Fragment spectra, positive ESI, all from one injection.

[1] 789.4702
230.9915/0.03
249.0011/0.02
285.2398/0.06 C17H33O3+
286.2435/0.03
311.2555/0.04
313.2711/0.10 C19H37O3+
314.2740/0.04
325.2316/0.10 C17H34NaO4+
353.2627/0.07 C19H38NaO4+
523.4666/0.02
524.4695/0.02
551.2452/0.09 C23H44NaO11S+
552.2470/0.02
563.4592/1.00
564.4626/0.33
565.4661/0.06
579.2758/0.05 C25H48NaO11S+
789.4708/0.05 C39H74NaO12S+ precursor
-> Best ion formula, uncertain: C39H74NaO12S+. Another ion of the same compound would help confirm this. Confidence 0.54. It comes off at 15.7 min.

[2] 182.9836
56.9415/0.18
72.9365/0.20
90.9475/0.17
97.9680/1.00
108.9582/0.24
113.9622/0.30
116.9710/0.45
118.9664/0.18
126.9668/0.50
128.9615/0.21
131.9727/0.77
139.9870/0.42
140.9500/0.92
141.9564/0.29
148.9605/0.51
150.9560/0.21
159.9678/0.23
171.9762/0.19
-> Reads as inorganic or metal-containing ion. Confidence 0.65. It comes off at 16.0 min.

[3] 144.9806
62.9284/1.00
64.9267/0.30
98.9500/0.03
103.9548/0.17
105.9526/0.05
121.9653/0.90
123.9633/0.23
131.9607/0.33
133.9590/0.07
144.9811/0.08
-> Reads as inorganic or metal-containing ion. Confidence 0.80. It comes off at 15.4 min.

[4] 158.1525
55.0536/0.02
57.0693/0.09 C4H9+
58.0645/1.00 C3H8N+
59.0681/0.03
81.0693/0.05 C6H9+ (loss of C3H11NO)
83.0485/0.03
85.0639/0.14 C5H9O+ (loss of C4H11N)
102.0905/0.05 C5H12NO+ (loss of C4H8)
123.1158/0.07
158.1527/0.48 C9H20NO+ precursor
-> Tentatively 2,2,6,6-Tetramethyl-4-piperidinol, CC1(C)CC(O)CC(C)(C)N1 or a related isomer (C9H19NO, [M+H]+). Confidence 0.52. It comes off at 15.7 min.
Candidates for C9H19NO [M+H]+, with the chance of each: 2,2,6,6-Tetramethyl-4-piperidinol, CC1(C)CC(O)CC(C)(C)N1 (0.44); not listed (0.56)

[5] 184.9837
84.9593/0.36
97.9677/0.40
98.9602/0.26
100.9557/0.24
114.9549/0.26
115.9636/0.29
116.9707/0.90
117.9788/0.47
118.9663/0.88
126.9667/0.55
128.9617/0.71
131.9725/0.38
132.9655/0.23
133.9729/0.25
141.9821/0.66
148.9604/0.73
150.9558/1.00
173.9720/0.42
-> Reads as inorganic or metal-containing ion. Confidence 0.80. It comes off at 15.8 min.

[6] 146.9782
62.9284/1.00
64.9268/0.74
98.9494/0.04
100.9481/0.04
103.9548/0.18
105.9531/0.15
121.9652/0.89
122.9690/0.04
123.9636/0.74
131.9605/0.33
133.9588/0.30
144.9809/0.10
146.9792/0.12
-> Reads as inorganic or metal-containing ion. Confidence 0.80. It comes off at 15.5 min.

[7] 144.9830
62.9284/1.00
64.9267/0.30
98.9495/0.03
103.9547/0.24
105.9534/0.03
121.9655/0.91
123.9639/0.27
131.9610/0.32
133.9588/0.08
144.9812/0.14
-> Reads as inorganic or metal-containing ion. Confidence 0.80. It comes off at 15.4 min.

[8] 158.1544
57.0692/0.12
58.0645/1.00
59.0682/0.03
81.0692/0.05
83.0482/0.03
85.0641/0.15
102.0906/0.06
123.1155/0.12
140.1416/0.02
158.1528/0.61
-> Small ions: 58.0645 C3H8N+, 57.0692 C4H9+. Formula: undetermined. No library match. It comes off at 15.3 min.

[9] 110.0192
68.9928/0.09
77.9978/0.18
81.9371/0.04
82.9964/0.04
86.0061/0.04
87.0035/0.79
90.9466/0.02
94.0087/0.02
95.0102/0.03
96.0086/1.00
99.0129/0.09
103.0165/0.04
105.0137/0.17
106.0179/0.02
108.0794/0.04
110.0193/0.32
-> Likely magnesium adduct ion: MgC2H4N3O+. A better scan would help confirm this. Confidence 0.90. It comes off at 16.0 min.

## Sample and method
Organisms in the study include: Taonia atomaria, Dictyota dichotoma, Dictyota spiralis, Padina pavonica
Acquired on: HR-LCMS q-Tof
Study design: Surface extracts (5 s methanol) and total extracts (24 h methanol) of four brown algae species were profiled by LC-MS. The design allows comparison of surface versus whole-tissue metabolomes across species.
Sample metadata: material: brown alga thallus
Data set: 4 seaweed surface and total metabolome Villefranche CMAPO project
Repository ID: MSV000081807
